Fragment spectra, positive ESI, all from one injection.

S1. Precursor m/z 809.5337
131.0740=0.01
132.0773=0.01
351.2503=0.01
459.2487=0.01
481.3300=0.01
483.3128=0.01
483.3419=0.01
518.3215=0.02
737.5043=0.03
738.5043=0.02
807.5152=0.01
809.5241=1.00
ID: Ion formula probably C39H78NaO15+. Another ion of the same compound would help confirm this. RT = 404 s

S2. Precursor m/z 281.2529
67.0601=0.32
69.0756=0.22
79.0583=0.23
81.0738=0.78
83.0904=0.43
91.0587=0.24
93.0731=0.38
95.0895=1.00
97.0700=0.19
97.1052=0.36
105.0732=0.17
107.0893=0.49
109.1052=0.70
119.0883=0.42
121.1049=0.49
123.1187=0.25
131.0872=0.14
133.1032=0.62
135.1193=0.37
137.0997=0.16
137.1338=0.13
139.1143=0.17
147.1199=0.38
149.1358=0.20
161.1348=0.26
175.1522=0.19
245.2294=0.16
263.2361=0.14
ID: No annotation. RT = 409 s

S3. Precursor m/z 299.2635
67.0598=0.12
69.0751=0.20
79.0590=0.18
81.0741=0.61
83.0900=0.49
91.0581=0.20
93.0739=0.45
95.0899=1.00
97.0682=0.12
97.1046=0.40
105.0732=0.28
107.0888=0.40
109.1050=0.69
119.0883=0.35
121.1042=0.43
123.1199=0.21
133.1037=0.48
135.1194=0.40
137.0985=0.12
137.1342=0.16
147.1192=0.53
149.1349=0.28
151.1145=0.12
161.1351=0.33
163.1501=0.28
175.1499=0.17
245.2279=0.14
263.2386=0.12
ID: Unassigned. RT = 410 s

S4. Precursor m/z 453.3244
109.1045=0.01
115.0407=0.13 = C5H7O3+
119.0908=0.01
123.1220=0.01
131.0056=0.01
135.1199=0.02
137.0616=0.03 = C8H9O2+
147.1217=0.01
149.0971=0.01 = C10H13O+
149.1356=0.01
151.0796=0.01
159.1200=0.01
187.1508=0.01 = C14H19+
205.1239=0.01 = C13H17O2+
337.2026=0.01 = C17H30NaO5+
361.2750=0.02
451.2627=0.01
453.3199=1.00 = C24H46NaO6+ precursor
ID: Likely formula C24H46O6 ([M+Na]+, ion C24H46NaO6+). This scan alone may not settle the call. Estimated probability 0.82. RT = 418 s

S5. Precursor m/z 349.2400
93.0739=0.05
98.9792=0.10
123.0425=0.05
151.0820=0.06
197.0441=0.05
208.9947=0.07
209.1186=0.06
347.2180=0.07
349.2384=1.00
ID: Ion formula probably C21H33O4+. This scan alone may not settle the call. RT = 421 s

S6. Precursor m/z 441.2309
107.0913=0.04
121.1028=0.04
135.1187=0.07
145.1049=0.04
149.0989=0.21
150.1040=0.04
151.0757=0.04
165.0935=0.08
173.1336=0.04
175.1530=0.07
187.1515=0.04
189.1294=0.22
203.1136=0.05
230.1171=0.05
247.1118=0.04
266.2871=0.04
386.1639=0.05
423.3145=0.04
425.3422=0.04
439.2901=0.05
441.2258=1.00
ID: Ion formula probably C24H34NaO6+. This scan alone may not settle the call. RT = 423 s

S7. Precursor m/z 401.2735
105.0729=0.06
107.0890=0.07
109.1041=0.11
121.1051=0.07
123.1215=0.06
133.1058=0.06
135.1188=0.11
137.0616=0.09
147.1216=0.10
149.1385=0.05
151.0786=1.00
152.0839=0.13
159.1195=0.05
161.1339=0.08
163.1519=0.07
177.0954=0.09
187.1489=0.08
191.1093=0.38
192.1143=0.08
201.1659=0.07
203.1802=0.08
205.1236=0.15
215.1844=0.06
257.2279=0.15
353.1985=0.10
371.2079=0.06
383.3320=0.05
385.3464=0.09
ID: Ion formula probably C25H37O4+. Much of the strong signal is not assigned to this ion. RT = 435 s

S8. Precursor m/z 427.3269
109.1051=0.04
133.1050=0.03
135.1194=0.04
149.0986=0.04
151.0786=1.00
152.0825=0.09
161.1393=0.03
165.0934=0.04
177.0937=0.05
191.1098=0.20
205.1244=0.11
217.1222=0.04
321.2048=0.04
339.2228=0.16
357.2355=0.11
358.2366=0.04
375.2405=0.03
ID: Ion formula probably C28H43O3+. Much of the strong signal is not assigned to this ion. RT = 440 s

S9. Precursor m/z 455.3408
95.0897=0.03
105.0745=0.02
109.1018=0.02 = C8H13+
115.0398=0.16 = C5H7O3+
119.0891=0.01
121.1048=0.01
123.1211=0.02
147.1172=0.02 = C11H15+
149.0194=0.01
173.1328=0.02
187.1169=0.01
199.1231=0.01
249.1322=0.01
363.2855=0.02
453.2575=0.02
455.3346=1.00 = C24H48NaO6+ precursor
ID: Ion formula probably C24H48NaO6+. This scan alone may not settle the call. Estimated probability 0.69. RT = 444 s

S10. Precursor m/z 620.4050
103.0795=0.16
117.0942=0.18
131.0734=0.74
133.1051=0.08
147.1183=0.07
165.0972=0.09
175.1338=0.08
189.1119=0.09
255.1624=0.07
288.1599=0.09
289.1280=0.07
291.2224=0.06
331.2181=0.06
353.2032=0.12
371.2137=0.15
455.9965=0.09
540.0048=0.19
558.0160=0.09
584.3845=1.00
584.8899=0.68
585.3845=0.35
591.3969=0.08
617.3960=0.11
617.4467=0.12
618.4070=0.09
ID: Neutral losses: 2 H2O to 584.3845. RT = 451 s

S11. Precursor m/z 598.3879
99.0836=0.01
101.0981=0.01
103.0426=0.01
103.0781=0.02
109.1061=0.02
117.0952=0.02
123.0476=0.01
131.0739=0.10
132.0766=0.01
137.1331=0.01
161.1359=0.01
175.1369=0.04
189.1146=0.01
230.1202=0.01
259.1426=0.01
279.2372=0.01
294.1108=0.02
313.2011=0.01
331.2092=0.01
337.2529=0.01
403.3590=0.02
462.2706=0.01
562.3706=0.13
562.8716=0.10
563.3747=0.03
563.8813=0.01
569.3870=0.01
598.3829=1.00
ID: Neutral losses: 2 H2O to 562.3706. RT = 452 s

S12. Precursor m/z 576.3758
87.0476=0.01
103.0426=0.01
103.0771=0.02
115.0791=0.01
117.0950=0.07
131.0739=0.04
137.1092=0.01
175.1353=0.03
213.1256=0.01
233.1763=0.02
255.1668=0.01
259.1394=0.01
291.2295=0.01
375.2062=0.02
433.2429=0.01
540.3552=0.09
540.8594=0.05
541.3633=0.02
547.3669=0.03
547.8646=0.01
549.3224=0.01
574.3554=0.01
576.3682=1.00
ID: Neutral losses: 2 H2O to 540.3552. RT = 455 s

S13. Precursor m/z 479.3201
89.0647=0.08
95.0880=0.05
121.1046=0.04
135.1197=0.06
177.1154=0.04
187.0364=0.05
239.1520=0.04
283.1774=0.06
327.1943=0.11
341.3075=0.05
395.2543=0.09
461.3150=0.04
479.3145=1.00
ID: Ion formula probably C29H44NaO4+. This scan alone may not settle the call. RT = 462 s

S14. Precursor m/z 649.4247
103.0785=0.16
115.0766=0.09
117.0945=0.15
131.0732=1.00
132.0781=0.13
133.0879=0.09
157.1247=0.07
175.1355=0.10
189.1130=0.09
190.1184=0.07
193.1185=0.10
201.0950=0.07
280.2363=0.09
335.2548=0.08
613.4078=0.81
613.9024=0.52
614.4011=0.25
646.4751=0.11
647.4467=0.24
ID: Neutral losses: 2 H2O to 613.4078. RT = 463 s

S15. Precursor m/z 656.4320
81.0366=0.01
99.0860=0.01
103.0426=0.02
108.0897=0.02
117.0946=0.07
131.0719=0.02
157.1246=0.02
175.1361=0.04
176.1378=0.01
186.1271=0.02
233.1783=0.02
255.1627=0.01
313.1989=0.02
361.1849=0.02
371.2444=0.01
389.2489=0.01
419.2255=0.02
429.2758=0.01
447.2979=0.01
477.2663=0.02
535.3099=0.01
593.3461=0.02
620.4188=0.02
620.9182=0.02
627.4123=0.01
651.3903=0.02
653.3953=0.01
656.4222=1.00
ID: No confident match or formula. RT = 479 s

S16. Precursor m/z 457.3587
135.1200=0.21
162.0286=0.28
165.0934=1.00 = C10H13O2+
166.0966=0.24
205.1233=0.21 = C13H17O2+
313.2109=0.14
ID: Ion formula probably C26H49O6+. This scan alone may not settle the call. Estimated probability 0.70. RT = 486 s.
Possible structures for C26H48O6 [M+H]+ (probability): CCCCCCCCCCCCCCCC(=O)OC(CCCCCCC(=O)O)CC(=O)O (in silico) 0.10; not listed 0.90

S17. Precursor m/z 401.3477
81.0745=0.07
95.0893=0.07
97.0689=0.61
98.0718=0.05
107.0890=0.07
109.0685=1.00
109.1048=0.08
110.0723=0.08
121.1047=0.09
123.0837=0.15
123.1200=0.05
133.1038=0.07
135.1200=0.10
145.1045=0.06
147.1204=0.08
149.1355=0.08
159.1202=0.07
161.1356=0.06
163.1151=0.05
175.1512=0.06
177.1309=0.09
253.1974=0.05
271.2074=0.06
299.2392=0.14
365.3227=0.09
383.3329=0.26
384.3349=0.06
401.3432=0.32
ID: Likely formula C27H44O2 ([M+H]+, ion C27H45O2+). Much of the strong signal is not assigned to this ion. RT = 495 s

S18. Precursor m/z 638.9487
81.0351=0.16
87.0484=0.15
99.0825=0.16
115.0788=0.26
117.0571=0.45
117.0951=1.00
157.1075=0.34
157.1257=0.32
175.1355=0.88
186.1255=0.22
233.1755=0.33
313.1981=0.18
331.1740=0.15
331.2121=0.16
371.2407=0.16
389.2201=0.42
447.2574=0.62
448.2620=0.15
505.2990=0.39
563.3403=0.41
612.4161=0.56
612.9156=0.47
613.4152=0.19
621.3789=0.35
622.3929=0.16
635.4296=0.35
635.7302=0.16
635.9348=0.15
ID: Not annotated. RT = 500 s

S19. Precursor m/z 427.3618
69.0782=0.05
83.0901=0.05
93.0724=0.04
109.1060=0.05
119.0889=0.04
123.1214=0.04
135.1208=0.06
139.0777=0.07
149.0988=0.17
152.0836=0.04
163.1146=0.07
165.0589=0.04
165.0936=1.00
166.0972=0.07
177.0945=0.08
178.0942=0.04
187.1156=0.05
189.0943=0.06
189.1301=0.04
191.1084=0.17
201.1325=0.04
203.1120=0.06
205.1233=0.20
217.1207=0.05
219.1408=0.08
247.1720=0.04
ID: Composition C29H47O2+; not identified further. This scan alone may not settle the call. Much of the strong signal is not assigned to this ion. RT = 500 s

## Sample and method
Organism or sample type: Mus musculus
Mass spectrometer: impact
Study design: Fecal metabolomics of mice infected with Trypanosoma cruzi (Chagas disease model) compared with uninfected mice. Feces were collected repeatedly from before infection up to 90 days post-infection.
Sample metadata: infection phase: post; treatment: uninfected control; method: LC-MS C18 positive ESI, maXis Impact; material: feces; latitude and longitude as deposited: 32.84 N, 117.26 W; time: day 10 post-infection; health: healthy; extract: 50% methanol
Tags: Chagas, fecal, Trypanosoma cruzi
